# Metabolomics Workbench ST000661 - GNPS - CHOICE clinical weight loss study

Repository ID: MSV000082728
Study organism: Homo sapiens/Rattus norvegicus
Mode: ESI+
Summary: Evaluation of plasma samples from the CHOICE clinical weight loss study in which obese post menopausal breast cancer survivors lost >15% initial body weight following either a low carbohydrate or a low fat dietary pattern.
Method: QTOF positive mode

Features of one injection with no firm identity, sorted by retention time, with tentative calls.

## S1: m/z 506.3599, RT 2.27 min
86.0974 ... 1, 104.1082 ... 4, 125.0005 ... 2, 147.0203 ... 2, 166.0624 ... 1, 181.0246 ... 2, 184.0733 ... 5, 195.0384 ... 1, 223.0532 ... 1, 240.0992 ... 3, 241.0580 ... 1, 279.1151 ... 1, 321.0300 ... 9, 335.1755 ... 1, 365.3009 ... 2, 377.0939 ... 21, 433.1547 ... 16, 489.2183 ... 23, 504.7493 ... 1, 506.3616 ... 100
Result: Ion formula probably C26H53NO6P+.

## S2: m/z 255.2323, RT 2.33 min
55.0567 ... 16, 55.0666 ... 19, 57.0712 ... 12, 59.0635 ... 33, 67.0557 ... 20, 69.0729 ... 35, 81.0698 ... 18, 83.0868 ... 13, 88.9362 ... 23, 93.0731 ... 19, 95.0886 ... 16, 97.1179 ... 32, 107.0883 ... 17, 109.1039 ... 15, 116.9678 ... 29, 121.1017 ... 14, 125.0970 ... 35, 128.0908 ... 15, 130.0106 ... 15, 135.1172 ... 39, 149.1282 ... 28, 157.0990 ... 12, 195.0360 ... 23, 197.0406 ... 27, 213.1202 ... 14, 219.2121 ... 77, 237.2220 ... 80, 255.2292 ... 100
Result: Candidate ion formulas, none certain: C16H31O2+, score 0.74. If C16H31O2+: fragment formulas: 237.2220 C16H29O+, 219.2121 C16H27+, 135.1172 C10H15+, 125.0970 C8H13O+, 121.1017 C9H13+, 83.0868 C6H11+, 81.0698 C6H9+. Mass differences fit H2O to 237.2220, 2 H2O to 219.2121.

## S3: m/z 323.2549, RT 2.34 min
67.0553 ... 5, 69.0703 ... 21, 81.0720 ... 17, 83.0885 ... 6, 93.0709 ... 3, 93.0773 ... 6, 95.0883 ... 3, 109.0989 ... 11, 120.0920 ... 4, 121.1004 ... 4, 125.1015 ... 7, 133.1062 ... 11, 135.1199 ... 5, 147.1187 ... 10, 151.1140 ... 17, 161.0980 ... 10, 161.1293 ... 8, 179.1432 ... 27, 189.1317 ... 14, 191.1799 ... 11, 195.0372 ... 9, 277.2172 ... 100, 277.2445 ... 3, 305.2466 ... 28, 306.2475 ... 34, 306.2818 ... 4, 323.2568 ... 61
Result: Mass differences fit H2O to 305.2466. Low-mass fragments fit 69.0703 C5H9+.

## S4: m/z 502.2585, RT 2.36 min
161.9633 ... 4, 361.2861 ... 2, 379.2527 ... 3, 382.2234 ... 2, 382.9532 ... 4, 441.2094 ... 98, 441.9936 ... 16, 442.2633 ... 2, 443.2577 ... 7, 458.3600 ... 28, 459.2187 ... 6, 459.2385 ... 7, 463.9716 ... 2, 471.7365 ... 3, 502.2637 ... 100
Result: Unassigned.

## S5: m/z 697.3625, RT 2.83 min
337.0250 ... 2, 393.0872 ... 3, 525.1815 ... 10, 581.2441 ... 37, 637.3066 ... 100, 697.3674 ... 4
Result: Candidate ion formulas, none certain: C32H57O16+, score 0.49; C30H58NaO16+, score 0.39; C36H57O11S+, score 0.10.

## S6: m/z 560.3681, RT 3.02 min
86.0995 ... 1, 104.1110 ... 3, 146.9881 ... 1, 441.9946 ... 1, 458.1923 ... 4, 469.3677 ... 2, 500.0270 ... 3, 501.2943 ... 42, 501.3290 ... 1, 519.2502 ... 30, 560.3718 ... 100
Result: Tentatively the lipid LPC 19:0 or its isomer PC O-19:0 (C27H56NO7P, [M+Na]+). (p = 0.59).
Assigned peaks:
469.3677: C24H54O6P+ (loss of C3H2NNaO)
501.2943: C24H47NaO7P+ (loss of C3H9N)
560.3718: C27H56NNaO7P+ precursor

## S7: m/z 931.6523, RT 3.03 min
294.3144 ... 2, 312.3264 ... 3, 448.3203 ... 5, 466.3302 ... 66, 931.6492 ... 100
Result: Probably LPE O-18:1, C23H48NO6P, as [2M+H]+. Another ion of the same compound would help confirm this. (p = 0.80).
Assigned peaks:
312.3264: C20H42NO+
931.6492: C46H97N2O12P2+ precursor

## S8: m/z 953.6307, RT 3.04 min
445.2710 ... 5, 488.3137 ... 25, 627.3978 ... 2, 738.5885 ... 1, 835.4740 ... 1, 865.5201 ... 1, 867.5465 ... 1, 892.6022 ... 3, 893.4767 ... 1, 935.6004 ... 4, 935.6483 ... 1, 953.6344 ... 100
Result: Probably LPE O-18:1, C23H48NO6P, as [2M+Na]+. Another ion of the same compound would help confirm this. (p = 0.87)

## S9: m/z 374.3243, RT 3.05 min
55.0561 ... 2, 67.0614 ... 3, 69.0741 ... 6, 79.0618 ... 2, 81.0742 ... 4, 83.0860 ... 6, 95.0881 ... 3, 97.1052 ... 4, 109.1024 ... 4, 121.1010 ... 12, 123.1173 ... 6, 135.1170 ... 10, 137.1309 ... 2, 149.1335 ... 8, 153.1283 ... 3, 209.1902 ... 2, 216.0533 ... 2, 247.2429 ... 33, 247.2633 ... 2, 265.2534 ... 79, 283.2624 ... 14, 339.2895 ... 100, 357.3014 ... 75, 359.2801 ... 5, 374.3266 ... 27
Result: Probably MG 18:1, C21H40O4, as [M+NH4]+. (p = 0.74).
Assigned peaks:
83.0860: C6H11+
109.1024: C8H13+
121.1010: C9H13+
123.1173: C9H15+
135.1170: C10H15+
149.1335: C11H17+
247.2429: C18H31+
265.2534: C18H33O+
283.2624: C18H35O2+ (loss of C3H9NO2)
339.2895: C21H39O3+ (loss of H2O + NH3)
357.3014: C21H41O4+ (loss of NH3)
374.3266: C21H44NO4+ precursor

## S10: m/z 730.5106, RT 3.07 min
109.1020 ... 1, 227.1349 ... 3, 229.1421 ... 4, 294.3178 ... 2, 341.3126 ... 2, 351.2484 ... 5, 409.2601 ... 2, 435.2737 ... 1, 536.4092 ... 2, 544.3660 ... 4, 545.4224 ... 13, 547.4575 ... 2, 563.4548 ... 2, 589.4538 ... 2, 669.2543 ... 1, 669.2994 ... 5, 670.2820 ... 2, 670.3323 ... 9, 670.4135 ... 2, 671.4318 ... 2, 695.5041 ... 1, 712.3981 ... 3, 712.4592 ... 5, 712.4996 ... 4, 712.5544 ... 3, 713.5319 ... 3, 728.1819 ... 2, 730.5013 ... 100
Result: Mass differences fit H2O to 712.4996. Low-mass fragments fit 109.1020 C8H13+.

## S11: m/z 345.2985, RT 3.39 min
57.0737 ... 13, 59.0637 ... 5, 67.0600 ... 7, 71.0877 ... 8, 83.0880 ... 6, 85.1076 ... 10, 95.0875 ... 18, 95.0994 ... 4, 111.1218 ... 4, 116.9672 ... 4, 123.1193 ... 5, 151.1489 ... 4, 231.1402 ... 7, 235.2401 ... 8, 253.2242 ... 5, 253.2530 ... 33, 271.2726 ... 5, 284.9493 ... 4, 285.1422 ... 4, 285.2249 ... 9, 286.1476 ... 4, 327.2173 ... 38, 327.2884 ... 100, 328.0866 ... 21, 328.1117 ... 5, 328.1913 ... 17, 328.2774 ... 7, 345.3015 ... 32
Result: Probably MG 17:0, C20H40O4, as [M+H]+. (p = 0.76).
Assigned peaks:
151.1489: C11H19+
253.2530: C17H33O+ (loss of C3H8O3)
327.2884: C20H39O3+ (loss of H2O)
345.3015: C20H41O4+ precursor

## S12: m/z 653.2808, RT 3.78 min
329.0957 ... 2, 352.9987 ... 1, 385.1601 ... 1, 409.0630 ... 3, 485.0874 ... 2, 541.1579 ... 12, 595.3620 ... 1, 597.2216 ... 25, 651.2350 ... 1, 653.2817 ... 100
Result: Candidate ion formulas, none certain: C32H45O14+, score 0.33. Mass differences fit C4H8 to 597.2216.

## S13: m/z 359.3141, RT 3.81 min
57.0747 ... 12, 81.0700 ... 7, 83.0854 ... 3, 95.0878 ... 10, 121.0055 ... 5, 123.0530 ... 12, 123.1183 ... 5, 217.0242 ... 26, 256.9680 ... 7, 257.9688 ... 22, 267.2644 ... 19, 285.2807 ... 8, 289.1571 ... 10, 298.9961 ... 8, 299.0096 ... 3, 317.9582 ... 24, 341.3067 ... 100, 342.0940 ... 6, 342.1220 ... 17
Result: Candidate ion formulas, none certain: C21H43O4+, score 0.57. If right, neutral C21H42O4, [M+H]+. If C21H43O4+: fragments: 341.3067 C21H41O3+, 285.2807 C18H37O2+, 81.0700 C6H9+.

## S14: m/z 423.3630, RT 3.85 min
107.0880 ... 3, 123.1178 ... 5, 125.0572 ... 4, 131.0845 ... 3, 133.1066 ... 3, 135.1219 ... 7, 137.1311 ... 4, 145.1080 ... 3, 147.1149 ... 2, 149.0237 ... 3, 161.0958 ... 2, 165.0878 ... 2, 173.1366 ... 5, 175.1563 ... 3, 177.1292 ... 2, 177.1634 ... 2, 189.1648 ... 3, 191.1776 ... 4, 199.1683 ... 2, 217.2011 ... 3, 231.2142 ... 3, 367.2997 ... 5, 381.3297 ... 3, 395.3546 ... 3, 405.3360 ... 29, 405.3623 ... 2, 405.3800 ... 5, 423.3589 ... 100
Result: Mass differences fit C4H8 to 367.2997. Low-mass fragments fit 145.1080 C5H13N4O+, 123.1178 C9H15+.

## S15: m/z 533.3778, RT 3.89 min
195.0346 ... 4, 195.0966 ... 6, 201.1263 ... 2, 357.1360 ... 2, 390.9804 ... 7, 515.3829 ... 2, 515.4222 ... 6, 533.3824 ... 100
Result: Ion formula probably C30H54NaO6+. Another ion of the same compound would help confirm this.
